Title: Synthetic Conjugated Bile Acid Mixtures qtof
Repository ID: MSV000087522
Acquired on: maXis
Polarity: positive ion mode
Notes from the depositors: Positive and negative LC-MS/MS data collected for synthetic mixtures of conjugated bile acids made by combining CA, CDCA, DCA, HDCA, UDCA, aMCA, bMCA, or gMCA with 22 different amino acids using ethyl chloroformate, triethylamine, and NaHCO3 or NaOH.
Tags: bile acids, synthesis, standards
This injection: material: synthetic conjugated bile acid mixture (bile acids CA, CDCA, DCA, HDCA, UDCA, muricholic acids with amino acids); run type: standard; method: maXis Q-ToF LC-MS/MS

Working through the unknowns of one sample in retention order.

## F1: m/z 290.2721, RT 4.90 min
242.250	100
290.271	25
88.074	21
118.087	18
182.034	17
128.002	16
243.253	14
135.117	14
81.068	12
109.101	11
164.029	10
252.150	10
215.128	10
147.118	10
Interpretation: Fragments with one fitting formula: 118.087 C5H12NO2+.

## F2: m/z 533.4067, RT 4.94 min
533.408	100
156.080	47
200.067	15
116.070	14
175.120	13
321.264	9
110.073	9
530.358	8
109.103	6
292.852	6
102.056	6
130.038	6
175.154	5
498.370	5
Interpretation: Precursor loses H2O + NH3 to 498.370. Fragments with one fitting formula: 116.070 C5H10NO2+, 109.103 C8H13+, 102.056 C4H8NO2+.

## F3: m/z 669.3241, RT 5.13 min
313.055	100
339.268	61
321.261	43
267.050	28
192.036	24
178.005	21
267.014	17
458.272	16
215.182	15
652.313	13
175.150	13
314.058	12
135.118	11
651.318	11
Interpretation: Precursor loses H2O to 651.318. Fragments with one fitting formula: 135.118 C10H15+.

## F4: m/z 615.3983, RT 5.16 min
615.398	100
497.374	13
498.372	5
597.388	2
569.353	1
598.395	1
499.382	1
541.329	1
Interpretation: Tentative composition C33H56N2NaO7+. Estimated probability 0.58.
Peak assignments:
- 615.398: C33H56N2NaO7+ precursor
- 597.388: C33H54N2NaO6+ (H2O lost)
- 541.329: C29H46N2NaO6+ (C4H10O lost)

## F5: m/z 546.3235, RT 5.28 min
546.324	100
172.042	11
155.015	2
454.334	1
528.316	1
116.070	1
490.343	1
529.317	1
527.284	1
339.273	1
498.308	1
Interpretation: Likely Met-CDCA, CSCCC(NC(=O)CCC(C)C1CCC2C3C(O)CC4CC(O)CCC4(C)C3CCC12C)C(=O)O or a close isomer (C29H49NO5S, [M+Na]+). Estimated probability 0.75.
Peak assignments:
- 546.324: C29H49NNaO5S+ precursor
- 528.316: C29H47NNaO4S+ (H2O lost)
- 498.308: C28H45NNaO3S+ (CH4O2 lost)
- 116.070: C5H10NO2+

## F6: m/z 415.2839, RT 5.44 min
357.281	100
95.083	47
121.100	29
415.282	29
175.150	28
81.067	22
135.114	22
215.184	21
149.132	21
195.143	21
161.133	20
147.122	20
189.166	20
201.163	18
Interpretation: Tentative composition C24H40NaO4+. Class: Steroids and steroid derivatives. Estimated probability 0.84.
Peak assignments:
- 415.282: C24H40NaO4+ precursor
- 189.166: C14H21+
- 175.150: C13H19+
- 161.133: C12H17+
Ranked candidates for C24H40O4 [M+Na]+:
- Hyodeoxycholic acid, CC(CCC(=O)O)C1CCC2C3CC(O)C4CC(O)CCC4(C)C3CCC12C (11%)
- Deoxycholic acid, CC(CCC(=O)O)C1CCC2C3CCC4CC(O)CCC4(C)C3CC(O)C12C (3%)
- not listed (86%)

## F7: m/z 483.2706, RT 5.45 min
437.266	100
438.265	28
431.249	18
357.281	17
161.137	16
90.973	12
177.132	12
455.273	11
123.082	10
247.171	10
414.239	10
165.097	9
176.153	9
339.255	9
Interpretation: Tentative formulas, best first: C28H39N2O3S+ (score 0.17, explains 96%). Precursor loses CH2O2 to 437.266.

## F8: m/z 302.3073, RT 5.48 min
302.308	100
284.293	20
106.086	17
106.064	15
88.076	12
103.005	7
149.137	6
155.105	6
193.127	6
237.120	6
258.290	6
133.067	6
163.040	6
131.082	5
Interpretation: Tentative composition C18H40NO2+. A better scan would help confirm this.

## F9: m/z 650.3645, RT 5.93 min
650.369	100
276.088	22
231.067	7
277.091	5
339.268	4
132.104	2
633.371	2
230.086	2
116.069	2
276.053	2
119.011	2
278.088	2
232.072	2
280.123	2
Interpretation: Fragments with one fitting formula: 132.104 C6H14NO2+.

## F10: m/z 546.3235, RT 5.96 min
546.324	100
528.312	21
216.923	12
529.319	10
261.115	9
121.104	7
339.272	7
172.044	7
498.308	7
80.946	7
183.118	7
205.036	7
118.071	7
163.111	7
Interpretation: Likely Met-CDCA, CSCCC(NC(=O)CCC(C)C1CCC2C3C(O)CC4CC(O)CCC4(C)C3CCC12C)C(=O)O or a close isomer (C29H49NO5S, [M+Na]+). A better scan would help confirm this. Estimated probability 0.70.
Peak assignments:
- 546.324: C29H49NNaO5S+ precursor
- 528.312: C29H47NNaO4S+ (H2O lost)
- 498.308: C28H45NNaO3S+ (CH4O2 lost)
- 172.044: C7H10NO2S+
- 163.111: C9H16NaO+
- 118.071: C5H12NS+

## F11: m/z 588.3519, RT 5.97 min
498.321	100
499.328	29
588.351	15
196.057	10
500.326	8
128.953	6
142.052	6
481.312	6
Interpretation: Ion C31H51NNaO8+, likely [M+Na]+ of C31H51NO8; structure open. A better scan would help confirm this. Estimated probability 0.75.
Peak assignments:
- 588.351: C31H51NNaO8+ precursor
- 481.312: C25H46NaO7+
- 142.052: C6H8NO3+

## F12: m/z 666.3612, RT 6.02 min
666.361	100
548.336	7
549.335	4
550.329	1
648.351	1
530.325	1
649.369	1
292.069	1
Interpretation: Tentative formulas, best first: C31H57NO12P+ (score 0.77, explains 100%); C38H52NO9+ (score 0.13, explains 100%). The first would be C31H56NO12P as [M+H]+. Assuming C31H57NO12P+: fragment formulas: 648.351 C31H55NO11P+, 548.336 C27H51NO8P+, 292.069 C10H14NO9+. Precursor loses H2O to 648.351.

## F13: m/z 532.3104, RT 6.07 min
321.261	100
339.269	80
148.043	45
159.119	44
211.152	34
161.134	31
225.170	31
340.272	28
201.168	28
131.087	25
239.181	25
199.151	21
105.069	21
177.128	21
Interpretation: Tentative composition C30H46NO5S+. Estimated probability 0.54.
Peak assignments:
- 239.181: C18H23+
- 225.170: C14H25S+
- 211.152: C13H23S+
- 201.168: C12H25S+
- 177.128: C12H17O+
- 161.134: C12H17+
- 159.119: C12H15+
- 148.043: C5H10NO2S+
- 131.087: C10H11+
- 105.069: C8H9+

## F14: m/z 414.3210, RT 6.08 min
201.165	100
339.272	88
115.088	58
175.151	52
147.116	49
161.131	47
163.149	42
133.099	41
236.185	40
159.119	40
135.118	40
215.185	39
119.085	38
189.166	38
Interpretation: Fragments with one fitting formula: 163.149 C12H19+, 115.088 C5H11N2O+.

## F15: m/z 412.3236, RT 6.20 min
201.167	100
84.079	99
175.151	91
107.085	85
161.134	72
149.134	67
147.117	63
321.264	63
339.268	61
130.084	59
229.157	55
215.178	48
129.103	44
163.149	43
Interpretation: Tentative composition C27H42NO2+. Another ion of the same compound would help confirm this. Estimated probability 0.79.
Peak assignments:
- 201.167: C15H21+
- 175.151: C13H19+
- 163.149: C12H19+
- 161.134: C12H17+
- 149.134: C11H17+
- 147.117: C11H15+
- 107.085: C8H11+

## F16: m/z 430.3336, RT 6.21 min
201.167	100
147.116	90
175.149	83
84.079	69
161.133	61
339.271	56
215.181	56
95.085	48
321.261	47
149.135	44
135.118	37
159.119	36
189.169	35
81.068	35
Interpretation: Ion C27H44NO3+, likely [M+H]+ of C27H43NO3; structure open. Estimated probability 0.73.
Peak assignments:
- 321.261: C24H33+
- 215.181: C16H23+
- 201.167: C15H21+
- 175.149: C13H19+
- 161.133: C12H17+
- 159.119: C12H15+
- 149.135: C11H17+
- 147.116: C11H15+
- 135.118: C10H15+
- 95.085: C7H11+
Ranked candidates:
- C#CCNC(=O)CCC(C)C1CCC2C3C(O)CC4CC(O)CCC4(C)C3CCC12C as [M+H]+ (in silico) (8%)
- C#CCNC(=O)CCC(C)C1CCC2C3CC(O)C4CC(O)CCC4(C)C3CCC12C as [M+H]+ (in silico) (5%)
- CC(=O)CNC(=O)CCC(C)C1CCC2C3C(O)CC4CC(O)CCC4(C)C3CCC12C as [M+H-H2O]+ (3%)
- not listed (84%)

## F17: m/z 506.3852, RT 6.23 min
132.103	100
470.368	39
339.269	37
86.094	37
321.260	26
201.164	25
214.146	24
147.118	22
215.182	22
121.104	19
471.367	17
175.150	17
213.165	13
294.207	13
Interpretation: [M+H]+ of C30H51NO5; a weak lead is leucinodeoxycholic acid, CC(C)CC(NC(=O)CCC(C)C1CCC2C3CCC4CC(O)CCC4(C)C3CC(O)C12C)C(=O)O or something close to it. Class: Steroids and steroid derivatives. Estimated probability 0.52.
Peak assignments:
- 470.368: C30H48NO3+ (2 H2O lost)
- 294.207: C17H28NO3+
- 215.182: C16H23+
- 214.146: C11H20NO3+
- 213.165: C16H21+
- 201.164: C15H21+
- 175.150: C13H19+
- 147.118: C11H15+
- 132.103: C6H14NO2+
Ranked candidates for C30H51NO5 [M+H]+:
- leucinodeoxycholic acid, CC(C)CC(NC(=O)CCC(C)C1CCC2C3CCC4CC(O)CCC4(C)C3CC(O)C12C)C(=O)O (29%)
- Ile-DCA, CCC(C)C(NC(=O)CCC(C)C1CCC2C3CCC4CC(O)CCC4(C)C3CC(O)C12C)C(=O)O (11%)
- Leucine conjugated chenodeoxycholic acid, CC(C)CC(NC(=O)CCC(C)C1CCC2C3C(O)CC4CC(O)CCC4(C)C3CCC12C)C(=O)O (3%)
- not listed (57%)

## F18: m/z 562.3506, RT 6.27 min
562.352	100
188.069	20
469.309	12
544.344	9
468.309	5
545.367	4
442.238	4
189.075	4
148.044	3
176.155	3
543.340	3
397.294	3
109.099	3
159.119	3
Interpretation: Tentative composition C33H49NNaO5+. A better scan would help confirm this. Estimated probability 0.77.
Peak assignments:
- 562.352: C33H49NNaO5+ precursor
- 544.344: C33H47NNaO4+ (H2O lost)
- 188.069: C9H11NNaO2+
- 159.119: C12H15+

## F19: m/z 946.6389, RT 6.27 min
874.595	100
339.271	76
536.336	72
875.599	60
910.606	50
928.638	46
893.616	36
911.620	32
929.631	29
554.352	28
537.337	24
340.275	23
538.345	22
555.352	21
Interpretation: Precursor loses H2O to 928.638.

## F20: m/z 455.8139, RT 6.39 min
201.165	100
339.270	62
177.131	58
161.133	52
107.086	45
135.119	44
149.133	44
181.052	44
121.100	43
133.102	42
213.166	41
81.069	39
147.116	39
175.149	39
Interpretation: Fragments with one fitting formula: 135.119 C10H15+.

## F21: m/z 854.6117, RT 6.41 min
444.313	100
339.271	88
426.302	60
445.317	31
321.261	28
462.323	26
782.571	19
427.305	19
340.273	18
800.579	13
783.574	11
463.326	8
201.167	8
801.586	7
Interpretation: Precursor loses 3 H2O to 800.579.

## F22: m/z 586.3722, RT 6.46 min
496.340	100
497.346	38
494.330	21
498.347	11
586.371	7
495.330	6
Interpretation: Tentative composition C32H53NNaO7+. Another ion of the same compound would help confirm this. Estimated probability 0.64.

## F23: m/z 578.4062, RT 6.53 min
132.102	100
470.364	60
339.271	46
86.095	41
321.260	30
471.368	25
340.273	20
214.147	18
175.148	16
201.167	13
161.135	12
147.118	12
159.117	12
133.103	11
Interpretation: Fragments with one fitting formula: 147.118 C11H15+, 133.103 C10H13+.

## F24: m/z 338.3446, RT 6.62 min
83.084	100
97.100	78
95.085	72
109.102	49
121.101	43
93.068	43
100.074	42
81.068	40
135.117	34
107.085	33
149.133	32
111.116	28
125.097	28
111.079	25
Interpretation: Composition C22H44NO+; not identified further. Estimated probability 1.00.
Peak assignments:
- 149.133: C11H17+
- 135.117: C10H15+
- 125.097: C8H13O+
- 121.101: C9H13+
- 111.116: C8H15+
- 109.102: C8H13+
- 107.085: C8H11+
- 97.100: C7H13+
- 95.085: C7H11+

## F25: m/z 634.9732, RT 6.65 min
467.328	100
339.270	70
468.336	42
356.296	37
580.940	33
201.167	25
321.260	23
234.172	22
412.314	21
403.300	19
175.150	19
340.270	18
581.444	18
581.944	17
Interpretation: Precursor loses 3 H2O to 580.940.

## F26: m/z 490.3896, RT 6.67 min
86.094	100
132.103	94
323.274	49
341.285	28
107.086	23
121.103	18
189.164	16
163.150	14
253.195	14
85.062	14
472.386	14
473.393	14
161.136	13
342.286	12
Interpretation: Composition C30H52NO4+; not identified further. Class: Steroids and steroid derivatives. Estimated probability 0.98.
Peak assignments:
- 472.386: C30H50NO3+ (H2O lost)
- 341.285: C24H37O+
- 253.195: C19H25+
- 189.164: C14H21+
- 163.150: C12H19+
- 132.103: C6H14NO2+
- 121.103: C9H13+
- 107.086: C8H11+
Ranked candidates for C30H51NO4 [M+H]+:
- isoleucinolithocholic acid, CCC(C)C(NC(=O)CCC(C)C1CCC2C3CCC4CC(O)CCC4(C)C3CCC12C)C(=O)O (19%)
- leucinolithocholic acid, CC(C)CC(NC(=O)CCC(C)C1CCC2C3CCC4CC(O)CCC4(C)C3CCC12C)C(=O)O (13%)
- CC(C)C(CC(=O)O)NC(=O)CCC(C)C1CCC2C3CCC4CC(O)CCC4(C)C3CCC12C (5%)
- not listed (63%)

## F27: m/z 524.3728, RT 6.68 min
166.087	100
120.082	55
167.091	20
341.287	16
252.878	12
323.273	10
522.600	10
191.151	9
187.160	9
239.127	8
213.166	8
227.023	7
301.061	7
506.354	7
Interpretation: Tentative composition C33H50NO4+. Estimated probability 0.60.
Peak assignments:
- 341.287: C24H37O+
- 323.273: C24H35+
- 239.127: C13H19O4+
- 213.166: C16H21+
- 166.087: C9H12NO2+
- 120.082: C8H10N+

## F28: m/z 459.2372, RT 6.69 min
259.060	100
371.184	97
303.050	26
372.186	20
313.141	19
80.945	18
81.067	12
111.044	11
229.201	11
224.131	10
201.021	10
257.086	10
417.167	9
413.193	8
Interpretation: Tentative composition C24H36NaO7+. A better scan would help confirm this. Estimated probability 0.75.
Peak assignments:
- 413.193: C22H30NaO6+ (C2H6O lost)
- 313.141: C17H22NaO4+
- 303.050: C13H12NaO7+
- 259.060: C12H12NaO5+

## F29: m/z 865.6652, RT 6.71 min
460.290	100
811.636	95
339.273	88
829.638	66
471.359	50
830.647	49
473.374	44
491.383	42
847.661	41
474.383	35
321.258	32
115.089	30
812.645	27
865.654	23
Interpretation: Precursor loses H2O to 847.661, 3 H2O to 811.636. Fragments with one fitting formula: 115.089 C5H11N2O+.
